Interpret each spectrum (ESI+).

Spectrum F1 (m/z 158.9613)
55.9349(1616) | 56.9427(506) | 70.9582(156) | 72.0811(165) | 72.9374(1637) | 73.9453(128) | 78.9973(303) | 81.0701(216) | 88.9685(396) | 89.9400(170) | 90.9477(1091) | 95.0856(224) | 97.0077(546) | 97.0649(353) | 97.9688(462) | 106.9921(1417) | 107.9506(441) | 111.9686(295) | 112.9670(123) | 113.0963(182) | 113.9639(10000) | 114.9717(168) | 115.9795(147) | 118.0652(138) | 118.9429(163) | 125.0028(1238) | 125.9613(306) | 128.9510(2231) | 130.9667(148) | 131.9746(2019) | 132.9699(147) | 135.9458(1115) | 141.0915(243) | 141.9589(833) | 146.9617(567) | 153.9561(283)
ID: Reads as inorganic or metal-containing ion. Eluted at 1.8 min.

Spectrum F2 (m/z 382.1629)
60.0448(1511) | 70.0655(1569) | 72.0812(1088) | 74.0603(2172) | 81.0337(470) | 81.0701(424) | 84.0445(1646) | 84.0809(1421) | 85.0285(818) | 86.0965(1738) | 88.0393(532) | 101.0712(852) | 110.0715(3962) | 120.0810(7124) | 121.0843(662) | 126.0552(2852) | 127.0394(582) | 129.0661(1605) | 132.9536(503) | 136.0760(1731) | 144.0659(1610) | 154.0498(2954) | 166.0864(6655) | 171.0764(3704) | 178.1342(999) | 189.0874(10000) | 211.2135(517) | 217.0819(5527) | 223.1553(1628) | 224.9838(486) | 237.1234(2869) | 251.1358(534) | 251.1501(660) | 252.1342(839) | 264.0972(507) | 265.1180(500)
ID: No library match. No confident formula. Low-mass fragments fit 171.0764 C7H11N2O3+, 154.0498 C7H8NO3+, 144.0659 C6H10NO3+, 136.0760 C8H10NO+, 129.0661 C5H9N2O2+, 127.0394 C6H7O3+, 126.0552 C6H8NO2+, 120.0810 C8H10N+, 110.0715 C5H8N3+, 101.0712 C4H9N2O+, 88.0393 C3H6NO2+, 86.0965 C5H12N+, 85.0285 C4H5O2+, 84.0809 C5H10N+, 84.0445 C4H6NO+, 74.0603 C3H8NO+, 72.0812 C4H10N+, 70.0655 C4H8N+, 60.0448 C2H6NO+. Commonly read as 136.0760 (tyrosine immonium), 120.0810 (phenylalanine immonium), 110.0715 (histidine immonium), though other structures fit. Eluted at 1.7 min.

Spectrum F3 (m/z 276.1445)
70.0291(873) C3H4NO+ | 70.0654(609) C4H8N+ | 72.0810(714) C4H10N+ | 74.0967(721) C4H12N+ | 81.0337(652) C5H5O+ loss of C7H17NO5 | 84.0445(519) C4H6NO+ loss of C8H16O5 | 84.0809(2269) C5H10N+ loss of C7H12O6 | 86.0966(1428) C5H12N+ loss of C7H10O6 | 88.0394(983) C3H6NO2+ loss of C9H16O4 | 91.8899(381) | 99.0442(703) C5H7O2+ loss of C7H15NO4 | 107.0856(416) C8H11+ loss of C4H11NO6 | 116.0344(10000) C4H6NO3+ loss of C8H16O3 | 117.0377(450) | 118.0864(768) C5H12NO2+ loss of C7H10O4 | 127.0394(647) C6H7O3+ loss of C6H15NO3 | 129.1025(436) | 132.0662(436) C5H10NO3+ loss of C7H12O3 | 136.0762(629) C8H10NO+ loss of C4H12O5 | 155.0704(513) C8H11O3+ loss of C4H11NO3 | 162.0397(4387) C5H8NO5+ loss of C7H14O | 167.1065(408) C10H15O2+ loss of C2H7NO4 | 186.0916(1220) C12H12NO+ loss of H10O5 | 188.0711(624) C11H10NO2+ loss of CH12O4 | 195.0924(381) | 195.1017(618) C11H15O3+ loss of CH7NO3 | 205.0863(517) C12H13O3+ loss of H9NO3 | 207.1382(809) | 223.0969(522) C12H15O4+ loss of 2 H2O + NH3 | 230.1388(574) C11H20NO4+ loss of CH2O2 | 231.1123(500) | 241.1068(710) C12H17O5+ loss of H2O + NH3 | 253.8804(376) | 260.0913(420) | 260.1283(364) | 276.1452(407) C12H22NO6+ precursor
ID: C12H22NO6+; most likely C12H21NO6 as [M+H]+. No structure assigned. Class: Carboxylic acids and derivatives. This scan alone may not settle the call. Eluted at 1.7 min.

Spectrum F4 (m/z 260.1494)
70.0655(10000) C4H8N+ loss of C8H14O5 | 72.0812(1172) C4H10N+ loss of C8H12O5 | 81.0339(1209) C5H5O+ loss of C7H17NO4 | 84.0447(1886) C4H6NO+ loss of C8H16O4 | 84.0811(2380) C5H10N+ loss of C7H12O5 | 86.0602(1112) C4H8NO+ loss of C8H14O4 | 86.0966(4019) C5H12N+ loss of C7H10O5 | 95.0494(1328) C6H7O+ loss of C6H15NO4 | 95.0859(1343) C7H11+ loss of C5H11NO5 | 97.0650(1210) C6H9O+ loss of C6H13NO4 | 98.9844(2385) | 99.0443(2175) C5H7O2+ loss of C7H15NO3 | 107.0494(2573) C7H7O+ loss of C5H15NO4 | 107.0859(1089) C8H11+ loss of C4H11NO5 | 109.0286(1289) C6H5O2+ loss of C6H17NO3 | 119.0860(1074) C9H11+ loss of C3H11NO5 | 120.0812(1914) C8H10N+ loss of C4H12O5 | 123.0809(1094) C8H11O+ loss of C4H11NO4 | 125.0602(1427) C7H9O2+ loss of C5H13NO3 | 127.0394(1481) C6H7O3+ loss of C6H15NO2 | 128.1076(1310) C7H14NO+ loss of C5H8O4 | 129.1028(2803) | 136.0760(7534) C8H10NO+ loss of C4H12O4 | 143.1071(2162) C8H15O2+ loss of C4H7NO3 | 149.0965(1628) C10H13O+ loss of C2H9NO4 | 151.0760(1571) C9H11O2+ loss of C3H11NO3 | 155.0819(1593) | 159.0765(1442) | 169.0501(1020) | 170.1181(1049) C9H16NO2+ loss of C3H6O3 | 181.0867(1114) C10H13O3+ loss of C2H9NO2 | 188.0711(1997) | 197.0816(1009) C10H13O4+ loss of C2H9NO | 209.1178(1498) | 236.9414(1008) | 243.1342(1805)
ID: C12H22NO5+; most likely C12H21NO5 as [M+H]+. No structure assigned. Eluted at 1.6 min.
Possible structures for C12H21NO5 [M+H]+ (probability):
- 0.36 Celgosivir, CCCC(=O)OC1CN2CCC(O)C2C(O)C1O
- 0.64 something else

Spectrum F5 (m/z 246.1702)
60.0812(5127) C3H10N+ loss of C9H14O4 | 69.0702(277) | 81.0338(225) | 84.0809(251) | 85.0649(601) C5H9O+ loss of C7H15NO3 | 86.0965(4927) C5H12N+ loss of C7H12O4 | 87.1000(488) | 93.0700(300) | 95.0855(297) | 99.0441(318) | 105.0700(274) | 109.0650(326) | 112.0506(431) | 117.0700(236) | 118.0653(260) | 121.1014(306) | 123.0808(393) | 124.0874(430) | 125.0599(551) C7H9O2+ loss of C5H15NO2 | 132.1023(234) | 137.0601(264) | 137.0965(361) | 144.0811(852) C10H10N+ loss of C2H14O4 | 146.0603(4070) | 149.0962(286) | 151.0755(286) | 165.0911(1311) C10H13O2+ loss of C2H11NO2 | 167.1069(718) C10H15O2+ loss of C2H9NO2 | 170.0605(233) | 183.1020(3755) C10H15O3+ loss of C2H9NO | 184.1055(334) | 188.0710(10000) | 189.0742(626) | 211.0968(259) | 224.9272(337) | 246.1702(301) C12H24NO4+ precursor
ID: Ion formula C12H24NO4+; adduct and structure open. This scan alone may not settle the call. Eluted at 1.7 min.

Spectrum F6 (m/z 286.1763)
70.0655(3730) C4H8N+ | 72.0811(920) C4H10N+ | 74.0967(380) | 75.0556(695) C2H7N2O+ | 84.0809(746) C5H10N+ | 86.0601(269) | 86.0965(3137) C5H12N+ | 88.0758(764) C4H10NO+ loss of C9H14N2O3 | 107.0493(851) C7H7O+ loss of C6H17N3O3 | 110.0715(285) | 116.0708(10000) C5H10NO2+ loss of C8H14N2O2 | 117.0742(548) | 126.0916(416) C7H12NO+ loss of C6H12N2O3 | 127.0868(1458) C6H11N2O+ loss of C7H13NO3 | 128.1073(2607) C7H14NO+ loss of C6H10N2O3 | 129.1025(254) | 142.1230(2686) C8H16NO+ loss of C5H8N2O3 | 143.1182(4136) C7H15N2O+ loss of C6H9NO3 | 144.1215(312) | 144.1386(2465) C8H18NO+ loss of C5H6N2O3 | 155.0816(592) C7H11N2O2+ loss of C6H13NO2 | 161.0602(407) C10H9O2+ loss of C3H15N3O2 | 171.1129(442) C8H15N2O2+ loss of C5H9NO2 | 188.0683(403) | 203.1186(1028) C12H15N2O+ loss of CH9NO3 | 207.1026(283) | 208.8832(761) | 221.1286(396) | 226.8934(254) | 231.1131(555) | 254.8890(298) | 255.1020(373) | 264.8728(632) | 267.1342(536) | 273.0995(685) | 286.1778(313) C13H24N3O4+ precursor
ID: C13H24N3O4+; most likely C13H23N3O4 as [M+H]+. No structure assigned. This scan alone may not settle the call. Eluted at 1.6 min.
Possible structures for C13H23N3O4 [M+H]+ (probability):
- 0.42 Ala-Val-Pro, CC(N)C(=O)NC(C(=O)N1CCCC1C(=O)O)C(C)C
- 0.03 Val-Ala-Pro, CC(NC(=O)C(N)C(C)C)C(=O)N1CCCC1C(=O)O
- 0.03 CC(C)CC(N)C(=O)NCC(=O)N1CCCC1C(=O)O
- 0.52 something else

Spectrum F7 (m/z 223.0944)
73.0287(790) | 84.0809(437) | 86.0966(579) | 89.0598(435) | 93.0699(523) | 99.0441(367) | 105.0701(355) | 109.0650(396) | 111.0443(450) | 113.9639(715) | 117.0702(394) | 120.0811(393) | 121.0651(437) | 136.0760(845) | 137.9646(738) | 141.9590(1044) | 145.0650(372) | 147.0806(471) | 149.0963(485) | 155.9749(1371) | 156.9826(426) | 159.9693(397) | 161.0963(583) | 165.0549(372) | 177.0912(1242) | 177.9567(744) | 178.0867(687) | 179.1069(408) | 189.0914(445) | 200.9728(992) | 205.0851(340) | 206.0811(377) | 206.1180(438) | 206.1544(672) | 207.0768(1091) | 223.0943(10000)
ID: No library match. No confident formula. Losses from the precursor: H2O to 205.0851. Low-mass fragments fit 120.0811 C8H10N+, 111.0443 C6H7O2+, 109.0650 C7H9O+, 99.0441 C5H7O2+, 93.0699 C7H9+, 89.0598 C4H9O2+, 86.0966 C5H12N+, 84.0809 C5H10N+, 73.0287 C3H5O2+. Commonly read as 120.0811 (phenylalanine immonium), 89.0598 (polyethylene glycol unit), 86.0966 (leucine or isoleucine immonium), though other structures fit. Eluted at 1.8 min.

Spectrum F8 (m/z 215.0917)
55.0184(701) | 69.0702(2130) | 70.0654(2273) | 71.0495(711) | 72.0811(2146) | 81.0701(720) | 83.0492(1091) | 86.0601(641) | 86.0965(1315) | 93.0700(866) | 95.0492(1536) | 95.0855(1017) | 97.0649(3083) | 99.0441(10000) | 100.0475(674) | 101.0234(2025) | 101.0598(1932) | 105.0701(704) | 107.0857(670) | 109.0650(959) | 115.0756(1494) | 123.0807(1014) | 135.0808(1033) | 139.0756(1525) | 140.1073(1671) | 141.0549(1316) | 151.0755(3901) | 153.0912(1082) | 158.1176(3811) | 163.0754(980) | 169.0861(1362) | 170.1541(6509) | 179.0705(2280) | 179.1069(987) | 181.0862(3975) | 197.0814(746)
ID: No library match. No confident formula. Losses from the precursor: 2 H2O to 179.0705, CH2O2 to 169.0861, CH2O2 + H2O to 151.0755, C5H8O4 to 83.0492. Low-mass fragments fit 153.0912 C9H13O2+, 141.0549 C7H9O3+, 139.0756 C8H11O2+, 135.0808 C9H11O+, 123.0807 C8H11O+, 115.0756 C6H11O2+, 109.0650 C7H9O+, 107.0857 C8H11+, 105.0701 C8H9+, 101.0598 C5H9O2+, 101.0234 C4H5O3+, 99.0441 C5H7O2+, 97.0649 C6H9O+, 95.0855 C7H11+, 95.0492 C6H7O+, 93.0700 C7H9+, 86.0601 C4H8NO+, 83.0492 C5H7O+, 81.0701 C6H9+, 72.0811 C4H10N+, 71.0495 C4H7O+, 70.0654 C4H8N+, 69.0702 C5H9+, 55.0184 C3H3O+. Commonly read as 70.0654 (proline immonium), though other structures fit. Eluted at 1.7 min.

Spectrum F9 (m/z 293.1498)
55.0547(308) C4H7+ | 70.0654(3384) C4H8N+ | 72.0810(607) C4H10N+ | 81.0336(1144) C5H5O+ | 83.0492(936) C5H7O+ | 84.0445(1063) C4H6NO+ | 84.0808(935) C5H10N+ | 86.0965(1824) C5H12N+ | 91.0542(253) C7H7+ | 96.0444(2769) C5H6NO+ loss of C10H15NO3 | 99.0441(330) C5H7O2+ loss of C10H14N2O2 | 114.0552(5679) C5H8NO2+ loss of C10H13NO2 | 115.0587(330) | 116.0708(3062) C5H10NO2+ loss of C10H11NO2 | 119.0163(452) | 119.0492(295) C8H7O+ loss of C7H14N2O3 | 120.0810(3306) C8H10N+ loss of C7H11NO4 | 130.0502(497) C5H8NO3+ loss of C10H13NO | 130.0864(581) C6H12NO2+ loss of C9H9NO2 | 131.0529(447) | 136.0761(6289) C8H10NO+ loss of C7H11NO3 | 149.0599(246) | 152.1070(936) C9H14NO+ loss of C6H7NO3 | 165.0547(241) | 166.0864(2329) C9H12NO2+ loss of C6H9NO2 | 186.0915(309) C12H12NO+ loss of C3H9NO3 | 188.0709(465) C11H10NO2+ loss of C4H11NO2 | 198.1130(273) C10H16NO3+ loss of C5H5NO | 232.0970(395) C13H14NO3+ loss of C2H7NO | 248.1282(239) | 249.1590(220) | 260.1020(226) | 276.1231(258) C15H18NO4+ loss of NH3 | 277.1183(237) | 278.1142(327) | 293.1493(10000) C15H21N2O4+ precursor
ID: Best ion formula, uncertain: C15H21N2O4+. This scan alone may not settle the call. Eluted at 1.7 min.

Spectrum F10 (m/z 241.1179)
69.0339(238) | 70.0655(368) | 71.0495(312) | 84.0809(3167) C5H10N+ loss of C6H7NO4 | 85.0649(249) | 86.0966(471) C5H12N+ loss of C6H5NO4 | 93.0700(236) | 95.0493(318) | 95.0856(217) | 99.0443(524) C5H7O2+ loss of C6H10N2O2 | 101.0599(294) | 107.0857(338) | 109.0651(278) | 123.0807(244) | 125.0600(247) | 125.0965(332) | 129.1026(359) | 130.0866(1362) C6H12NO2+ loss of C5H5NO2 | 134.0968(10000) C9H12N+ loss of C2H5NO4 | 135.1001(953) | 143.1071(253) | 149.0963(262) | 152.1072(282) | 161.0963(241) | 165.0912(208) | 177.0914(254) | 179.1071(220) | 195.1231(246) | 196.0972(283) | 197.1291(4414) C10H17N2O2+ loss of CO2 | 198.1129(228) | 198.1326(539) | 207.1020(226) | 223.0961(234) | 224.0919(477) C11H14NO4+ loss of NH3 | 224.1647(286)
ID: C11H17N2O4+; most likely C11H16N2O4 as [M+H]+. No structure assigned. Class: Carboxylic acids and derivatives. Eluted at 1.8 min.
Possible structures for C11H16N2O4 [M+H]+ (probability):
- 0.12 NC(CCCCn1cccc1C(=O)O)C(=O)O (in silico)
- 0.88 something else

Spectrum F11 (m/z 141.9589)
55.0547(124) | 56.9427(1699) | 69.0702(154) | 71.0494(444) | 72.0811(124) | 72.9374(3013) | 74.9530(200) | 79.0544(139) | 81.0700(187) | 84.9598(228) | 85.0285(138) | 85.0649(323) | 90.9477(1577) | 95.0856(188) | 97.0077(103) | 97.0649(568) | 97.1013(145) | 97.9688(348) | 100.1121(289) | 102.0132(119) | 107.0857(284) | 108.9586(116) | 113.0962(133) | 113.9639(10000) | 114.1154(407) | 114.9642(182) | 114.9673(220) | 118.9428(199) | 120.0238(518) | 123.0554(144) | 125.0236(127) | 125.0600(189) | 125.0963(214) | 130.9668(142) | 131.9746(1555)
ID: Reads as inorganic or metal-containing ion. Eluted at 1.7 min.

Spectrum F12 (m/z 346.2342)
60.0562(166) | 69.0702(156) | 70.0654(732) C4H8N+ | 72.0811(504) C4H10N+ | 74.0603(276) | 84.0809(430) C5H10N+ | 86.0965(10000) C5H12N+ | 87.0998(680) | 104.0530(149) | 110.0714(172) | 116.0709(1120) C5H10NO2+ | 120.0658(215) | 120.0811(107) | 129.1026(176) | 130.0503(157) | 130.0867(307) | 130.0979(170) | 151.0394(128) | 152.0565(100) | 155.1181(217) | 175.1194(401) | 199.1810(4551) C11H23N2O+ loss of C5H9NO4 | 200.1846(565) | 203.1219(454) | 215.1393(687) C10H19N2O3+ loss of C6H13NO2 | 227.1754(1503) C12H23N2O2+ loss of C4H9NO3 | 228.1786(179) | 230.1390(101) | 231.1160(192) | 233.1498(344) | 243.1340(150) | 310.1765(101) | 328.2230(358) | 329.1134(164)
ID: [M+H]+ of C16H31N3O5; a weak lead is Leu-Leu-Thr, CC(C)CC(N)C(=O)NC(CC(C)C)C(=O)NC(C(=O)O)C(C)O or something close to it. Eluted at 1.8 min.

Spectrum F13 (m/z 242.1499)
70.0655(2435) C4H8N+ loss of C7H12N2O3 | 71.0494(890) C4H7O+ loss of C7H13N3O2 | 72.0810(710) C4H10N+ loss of C7H10N2O3 | 86.0966(1342) C5H12N+ loss of C6H8N2O3 | 93.0699(670) C7H9+ loss of C4H11N3O3 | 95.0492(856) C6H7O+ loss of C5H13N3O2 | 95.0856(680) C7H11+ loss of C4H9N3O3 | 97.0649(775) C6H9O+ loss of C5H11N3O2 | 98.0601(1731) C5H8NO+ loss of C6H12N2O2 | 99.0442(1531) C5H7O2+ loss of C6H13N3O | 101.0596(660) C5H9O2+ loss of C6H11N3O | 107.0856(748) C8H11+ loss of C3H9N3O3 | 109.0285(893) C6H5O2+ loss of C5H15N3O | 109.0649(845) C7H9O+ loss of C4H11N3O2 | 121.1013(681) C9H13+ loss of C2H7N3O3 | 123.0807(1212) C8H11O+ loss of C3H9N3O2 | 126.0552(1054) C6H8NO2+ loss of C5H12N2O | 129.1025(754) C6H13N2O+ loss of C5H7NO2 | 137.0965(639) C9H13O+ loss of C2H7N3O2 | 143.1069(1089) C8H15O2+ loss of C3H5N3O | 149.0963(1177) C10H13O+ loss of CH7N3O2 | 149.1075(1083) C9H13N2+ loss of C2H7NO3 | 151.0757(716) C9H11O2+ loss of C2H9N3O | 161.0961(673) | 164.1183(804) C9H14N3+ loss of C2H6O3 | 169.0497(1354) | 179.0705(671) | 197.1291(1115) C10H17N2O2+ loss of CH3NO | 198.1132(683) C10H16NO3+ loss of CH4N2 | 207.1384(844) | 210.1240(6138) C10H16N3O2+ loss of CH4O | 211.1278(753) | 224.0916(770) | 225.0761(723) | 229.1099(648) | 242.1499(10000) C11H20N3O3+ precursor
ID: Best ion formula, uncertain: C11H20N3O3+. Class: Carboxylic acids and derivatives. Eluted at 1.6 min.

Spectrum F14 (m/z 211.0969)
69.0703(174) | 72.0811(207) | 84.0809(178) | 87.0441(373) | 89.0597(234) | 95.0491(253) | 95.0858(168) | 96.0444(1060) | 99.0441(193) | 105.0336(2030) C7H5O+ loss of C4H10O3 | 106.0369(173) | 107.0857(170) | 109.0650(217) | 113.9639(212) | 121.0649(301) | 123.0443(213) | 123.0808(204) | 135.0807(253) | 149.0599(4226) C9H9O2+ loss of C2H6O2 | 150.0632(504) | 151.0755(250) | 165.0549(272) | 165.1023(209) | 167.0704(10000) C9H11O3+ loss of C2H4O | 168.0737(1177) | 170.9142(432) | 181.0860(299) | 187.9170(450) | 188.9250(492) | 193.0864(367) | 193.0978(172) | 193.9305(1368) | 194.0816(285) | 195.1235(177) | 205.9274(199) | 211.0958(199) C11H15O4+ precursor
ID: C11H15O4+; most likely C11H14O4 as [M+H]+. No structure assigned. Eluted at 1.8 min.

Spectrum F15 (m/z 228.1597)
69.0338(1191) C4H5O+ loss of C8H17NO2 | 70.0654(4597) | 71.0494(891) C4H7O+ loss of C8H15NO2 | 72.0811(1179) | 85.0649(1888) C5H9O+ loss of C7H13NO2 | 86.0965(5415) | 93.0700(1290) C7H9+ loss of C5H13NO3 | 95.0856(851) C7H11+ loss of C5H11NO3 | 97.0648(943) C6H9O+ loss of C6H13NO2 | 107.0857(1144) C8H11+ loss of C4H11NO3 | 109.0651(1509) C7H9O+ loss of C5H13NO2 | 116.0708(5356) | 121.0650(1172) C8H9O+ loss of C4H13NO2 | 121.1015(901) C9H13+ loss of C3H9NO3 | 123.0806(968) C8H11O+ loss of C4H11NO2 | 125.0601(1219) C7H9O2+ loss of C5H13NO | 128.0709(6230) | 129.1024(806) | 137.0600(2494) | 137.0965(872) C9H13O+ loss of C3H9NO2 | 149.0600(2224) | 149.0964(1383) C10H13O+ loss of C2H9NO2 | 151.0756(967) C9H11O2+ loss of C3H11NO | 165.0548(5845) | 165.0910(2435) C10H13O2+ loss of C2H9NO | 167.0703(6885) | 167.1067(2032) C10H15O2+ loss of C2H7NO | 182.0817(851) | 183.0656(10000) | 183.1021(2778) C10H15O3+ loss of C2H7N | 183.1132(804) | 193.0864(1024) | 195.0659(927) | 210.0766(1515) | 210.1128(1185) | 211.0603(1805)
ID: Best ion formula, uncertain: C12H22NO3+. This scan alone may not settle the call. Eluted at 1.6 min.

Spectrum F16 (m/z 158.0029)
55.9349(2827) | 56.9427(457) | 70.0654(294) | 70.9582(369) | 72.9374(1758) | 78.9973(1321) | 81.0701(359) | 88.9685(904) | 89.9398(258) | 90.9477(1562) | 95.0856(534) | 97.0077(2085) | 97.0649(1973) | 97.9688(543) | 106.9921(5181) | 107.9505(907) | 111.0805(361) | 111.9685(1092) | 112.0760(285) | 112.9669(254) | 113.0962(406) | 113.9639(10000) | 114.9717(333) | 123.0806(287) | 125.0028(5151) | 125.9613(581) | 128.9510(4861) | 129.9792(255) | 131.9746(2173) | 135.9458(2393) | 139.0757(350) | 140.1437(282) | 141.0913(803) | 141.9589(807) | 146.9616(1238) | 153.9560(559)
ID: Reads as iron adduct ion (FeC5H10O2+). Eluted at 1.7 min.

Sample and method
Organism or sample type: Homo sapiens
MS platform: Q Exactive
Study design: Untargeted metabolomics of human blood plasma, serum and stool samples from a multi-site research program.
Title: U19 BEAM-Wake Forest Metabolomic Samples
